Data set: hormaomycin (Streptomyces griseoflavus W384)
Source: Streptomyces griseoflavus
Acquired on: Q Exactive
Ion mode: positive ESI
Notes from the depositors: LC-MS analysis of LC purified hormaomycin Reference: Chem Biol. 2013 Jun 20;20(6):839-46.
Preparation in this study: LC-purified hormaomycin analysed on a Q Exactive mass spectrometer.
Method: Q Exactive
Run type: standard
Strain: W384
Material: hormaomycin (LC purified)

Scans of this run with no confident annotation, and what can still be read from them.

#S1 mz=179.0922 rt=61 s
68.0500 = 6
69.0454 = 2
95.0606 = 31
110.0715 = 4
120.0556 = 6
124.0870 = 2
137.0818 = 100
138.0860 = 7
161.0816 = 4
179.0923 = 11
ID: Small ions: 120.0556 C6H6N3+, 95.0606 C5H7N2+, 68.0500 C4H6N+.

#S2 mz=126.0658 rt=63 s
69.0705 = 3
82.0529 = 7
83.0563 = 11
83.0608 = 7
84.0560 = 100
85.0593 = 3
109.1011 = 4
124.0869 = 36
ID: Small ions: 84.0560 C3H6N3+, 83.0608 C4H7N2+.

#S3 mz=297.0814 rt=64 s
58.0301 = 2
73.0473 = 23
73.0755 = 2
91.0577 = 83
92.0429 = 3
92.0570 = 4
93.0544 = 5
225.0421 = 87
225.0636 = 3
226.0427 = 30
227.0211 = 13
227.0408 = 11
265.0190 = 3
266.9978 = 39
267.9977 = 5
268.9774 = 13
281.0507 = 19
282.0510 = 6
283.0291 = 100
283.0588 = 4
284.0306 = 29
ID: Reads as siloxane background ion. This scan alone may not settle the call. Estimated probability 0.93.

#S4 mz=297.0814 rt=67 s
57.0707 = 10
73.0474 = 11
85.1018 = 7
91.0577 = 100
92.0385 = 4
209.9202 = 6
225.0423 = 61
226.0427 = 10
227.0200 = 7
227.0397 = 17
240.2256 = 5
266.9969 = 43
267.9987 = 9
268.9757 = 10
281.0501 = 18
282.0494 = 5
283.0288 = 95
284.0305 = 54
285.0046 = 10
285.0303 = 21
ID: Reads as siloxane background ion. Estimated probability 0.95.

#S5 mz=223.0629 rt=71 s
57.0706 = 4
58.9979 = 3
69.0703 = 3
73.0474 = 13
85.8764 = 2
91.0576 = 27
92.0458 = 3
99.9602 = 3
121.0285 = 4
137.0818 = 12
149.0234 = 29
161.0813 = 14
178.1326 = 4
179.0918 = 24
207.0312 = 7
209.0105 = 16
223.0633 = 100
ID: Small ions: 161.0813 C7H13O4+, 69.0703 C5H9+, 57.0706 C4H9+.

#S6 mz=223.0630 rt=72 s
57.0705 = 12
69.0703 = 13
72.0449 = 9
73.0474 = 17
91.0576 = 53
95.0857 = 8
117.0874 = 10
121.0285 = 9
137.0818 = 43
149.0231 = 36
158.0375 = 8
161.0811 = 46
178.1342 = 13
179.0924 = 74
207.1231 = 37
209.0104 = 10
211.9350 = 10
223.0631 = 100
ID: Small ions: 95.0857 C7H11+, 69.0703 C5H9+, 57.0705 C4H9+.

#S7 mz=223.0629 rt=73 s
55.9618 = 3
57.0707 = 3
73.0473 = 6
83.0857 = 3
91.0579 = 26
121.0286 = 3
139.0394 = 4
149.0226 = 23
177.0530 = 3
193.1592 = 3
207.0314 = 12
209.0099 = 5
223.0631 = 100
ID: Small ions: 83.0857 C6H11+.

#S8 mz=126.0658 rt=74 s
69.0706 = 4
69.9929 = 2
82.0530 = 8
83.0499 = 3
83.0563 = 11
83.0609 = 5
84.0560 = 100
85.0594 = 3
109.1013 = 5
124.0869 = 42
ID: Small ions: 84.0560 C3H6N3+.
